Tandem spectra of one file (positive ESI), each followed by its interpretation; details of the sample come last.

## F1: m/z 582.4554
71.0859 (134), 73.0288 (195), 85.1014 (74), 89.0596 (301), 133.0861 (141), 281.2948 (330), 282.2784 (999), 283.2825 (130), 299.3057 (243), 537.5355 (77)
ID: Tentative composition C30H64NO9+. This scan alone may not settle the call. Observed at 331 s.
Peak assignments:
- 71.0859 C5H11+
- 73.0288 C3H5O2+
- 85.1014 C6H13+
- 89.0596 C4H9O2+
- 133.0861 C6H13O3+
- 282.2784 C18H36NO+

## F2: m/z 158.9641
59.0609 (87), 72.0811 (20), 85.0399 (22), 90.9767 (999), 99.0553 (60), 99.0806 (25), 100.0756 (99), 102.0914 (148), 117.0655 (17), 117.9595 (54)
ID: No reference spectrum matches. No formula scored well. Observed at 326 s.

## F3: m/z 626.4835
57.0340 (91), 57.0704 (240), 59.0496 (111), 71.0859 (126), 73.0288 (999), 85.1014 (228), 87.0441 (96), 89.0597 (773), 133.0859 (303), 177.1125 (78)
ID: Tentative composition C32H68NO10+. Observed at 329 s.
Structure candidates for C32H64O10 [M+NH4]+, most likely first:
- CCCCCCCCCCCCCCCC(=O)OCCOCCOCCOCCOCCOCCOCCOCCO: 0.08
- CCCCCCCCCCCCCOCCOCCOCCOCCOCCOCCOCCOCCC(=O)OCC: 0.05
- other: 0.87
Peak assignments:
- 57.0340 C3H5O+
- 57.0704 C4H9+
- 59.0496 C3H7O+
- 71.0859 C5H11+
- 73.0288 C3H5O2+
- 85.1014 C6H13+
- 87.0441 C4H7O2+
- 89.0597 C4H9O2+
- 133.0859 C6H13O3+
- 177.1125 C8H17O4+

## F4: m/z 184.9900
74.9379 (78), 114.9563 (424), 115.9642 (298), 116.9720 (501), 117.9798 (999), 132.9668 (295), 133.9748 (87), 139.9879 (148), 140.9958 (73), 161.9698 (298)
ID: Likely inorganic or metal-containing ion. Observed at 334 s.

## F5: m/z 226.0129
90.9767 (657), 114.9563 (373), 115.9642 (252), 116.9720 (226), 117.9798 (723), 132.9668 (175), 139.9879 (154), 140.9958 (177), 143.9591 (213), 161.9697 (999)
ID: Likely inorganic or metal-containing ion. Observed at 331 s.

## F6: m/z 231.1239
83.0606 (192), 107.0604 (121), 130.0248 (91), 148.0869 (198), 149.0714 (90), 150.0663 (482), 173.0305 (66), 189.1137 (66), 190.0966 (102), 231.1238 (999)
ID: Ion C12H15N4O+, likely [M+H]+ of C12H14N4O; structure open. This scan alone may not settle the call. Observed at 335 s.
Peak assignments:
- 83.0606 C4H7N2+
- 107.0604 C6H7N2+
- 148.0869 C8H10N3+
- 149.0714 C8H9N2O+
- 150.0663 C7H8N3O+
- 189.1137 C10H13N4+
- 190.0966 C10H12N3O+
- 231.1238 C12H15N4O+ (precursor)

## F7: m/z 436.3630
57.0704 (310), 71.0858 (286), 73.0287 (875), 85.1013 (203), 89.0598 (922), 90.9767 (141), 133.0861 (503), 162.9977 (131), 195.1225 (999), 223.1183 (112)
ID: Ion C23H50NO6+, likely [M+NH4]+ of C23H46O6; structure open. Likely class: Carboxylic acids and derivatives. Observed at 323 s.
Structure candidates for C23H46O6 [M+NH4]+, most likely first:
- CCCCCCCCCCCCCCOCCOCCOCCOCCOC=O (in silico): 0.21
- other: 0.79
Peak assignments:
- 57.0704 C4H9+
- 71.0858 C5H11+
- 73.0287 C3H5O2+
- 85.1013 C6H13+
- 195.1225 C8H19O5+
- 223.1183 C9H19O6+

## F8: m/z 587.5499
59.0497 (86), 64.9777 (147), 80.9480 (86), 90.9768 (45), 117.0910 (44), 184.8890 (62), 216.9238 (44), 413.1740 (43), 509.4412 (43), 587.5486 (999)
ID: Likely inorganic or metal-containing ion. This scan alone may not settle the call. Observed at 324 s.

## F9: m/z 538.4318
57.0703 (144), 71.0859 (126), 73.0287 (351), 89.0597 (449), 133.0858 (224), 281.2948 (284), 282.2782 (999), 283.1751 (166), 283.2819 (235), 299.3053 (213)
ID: Tentative composition C28H60NO8+. Observed at 331 s.
Peak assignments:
- 57.0703 C4H9+
- 71.0859 C5H11+
- 73.0287 C3H5O2+
- 282.2782 C18H36NO+
- 283.1751 C12H27O7+

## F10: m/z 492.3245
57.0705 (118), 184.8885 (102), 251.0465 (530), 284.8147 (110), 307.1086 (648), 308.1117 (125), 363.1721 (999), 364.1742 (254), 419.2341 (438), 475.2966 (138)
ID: Tentatively bis(2,4-ditert-butylphenyl) hydrogen phosphate, CC(C)(C)c1ccc(OP(=O)(O)Oc2ccc(C(C)(C)C)cc2C(C)(C)C)c(C(C)(C)C)c1 (C28H43O4P, [M+NH4]+). Likely class: Organic phosphoric acids and derivatives. Observed at 329 s.
Structure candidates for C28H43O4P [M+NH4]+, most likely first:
- bis(2,4-ditert-butylphenyl) hydrogen phosphate, CC(C)(C)c1ccc(OP(=O)(O)Oc2ccc(C(C)(C)C)cc2C(C)(C)C)c(C(C)(C)C)c1: 0.64
- bis(2,6-ditert-butylphenyl) hydrogen phosphate, CC(C)(C)c1cccc(C(C)(C)C)c1OP(=O)(O)Oc1c(C(C)(C)C)cccc1C(C)(C)C: 0.04
- bis(3,5-ditert-butylphenyl) hydrogen phosphate, CC(C)(C)c1cc(OP(=O)(O)Oc2cc(C(C)(C)C)cc(C(C)(C)C)c2)cc(C(C)(C)C)c1: 0.03
- other: 0.29
Peak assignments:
- 57.0705 C4H9+
- 251.0465 C12H12O4P+
- 307.1086 C16H20O4P+
- 363.1721 C20H28O4P+
- 419.2341 C24H36O4P+
- 475.2966 C28H44O4P+

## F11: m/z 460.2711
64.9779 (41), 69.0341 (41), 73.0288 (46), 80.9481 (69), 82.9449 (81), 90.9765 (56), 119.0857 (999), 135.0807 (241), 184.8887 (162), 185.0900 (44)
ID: Tentative composition C26H38NO6+. This scan alone may not settle the call. Observed at 326 s.
Peak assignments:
- 69.0341 C4H5O+
- 73.0288 C3H5O2+
- 119.0857 C9H11+
- 135.0807 C9H11O+

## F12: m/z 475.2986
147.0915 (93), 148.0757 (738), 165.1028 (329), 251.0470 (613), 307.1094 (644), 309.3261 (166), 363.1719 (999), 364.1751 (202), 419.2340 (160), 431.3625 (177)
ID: Tentatively bis(2,4-ditert-butylphenyl) hydrogen phosphate, CC(C)(C)c1ccc(OP(=O)(O)Oc2ccc(C(C)(C)C)cc2C(C)(C)C)c(C(C)(C)C)c1 (C28H43O4P, [M+H]+). Likely class: Organic phosphoric acids and derivatives. Observed at 328 s.
Structure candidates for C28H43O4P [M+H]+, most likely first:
- bis(2,4-ditert-butylphenyl) hydrogen phosphate, CC(C)(C)c1ccc(OP(=O)(O)Oc2ccc(C(C)(C)C)cc2C(C)(C)C)c(C(C)(C)C)c1: 0.51
- other: 0.49
Peak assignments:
- 307.1094 C16H20O4P+
- 363.1719 C20H28O4P+
- 419.2340 C24H36O4P+

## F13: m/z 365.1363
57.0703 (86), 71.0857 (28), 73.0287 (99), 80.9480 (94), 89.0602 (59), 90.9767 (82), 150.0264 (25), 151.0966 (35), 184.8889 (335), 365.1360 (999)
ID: Tentative composition C20H22NaO5+. Another ion of the same compound would help confirm this. Observed at 323 s.

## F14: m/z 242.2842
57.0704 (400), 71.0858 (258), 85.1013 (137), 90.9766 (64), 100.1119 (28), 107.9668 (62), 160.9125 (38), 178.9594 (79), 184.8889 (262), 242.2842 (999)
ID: The ion is C16H36N+. Likely class: Organonitrogen compounds. This scan alone may not settle the call. Observed at 327 s.
Peak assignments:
- 57.0704 C4H9+
- 71.0858 C5H11+
- 85.1013 C6H13+
- 100.1119 C6H14N+
- 242.2842 C16H36N+ (precursor)

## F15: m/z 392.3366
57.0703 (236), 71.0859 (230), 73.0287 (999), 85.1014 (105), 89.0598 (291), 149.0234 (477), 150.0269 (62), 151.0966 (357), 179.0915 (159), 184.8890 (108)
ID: Ion C21H46NO5+, likely [M+NH4]+ of C21H42O5; structure open. Observed at 325 s.
Structure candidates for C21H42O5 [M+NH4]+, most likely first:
- CCCCCCCCCCCCCCOCCOCCOCCOC=O (in silico): 0.19
- other: 0.81
Peak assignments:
- 57.0703 C4H9+
- 71.0859 C5H11+
- 73.0287 C3H5O2+
- 85.1014 C6H13+
- 151.0966 C6H15O4+
- 179.0915 C7H15O5+

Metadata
Sample origin: Homo sapiens
MS platform: Q Exactive
Sample metadata: method: C18 reverse phase, positive ESI, Q Exactive; extract: ethanol-water (9:1); run type: standard
MassIVE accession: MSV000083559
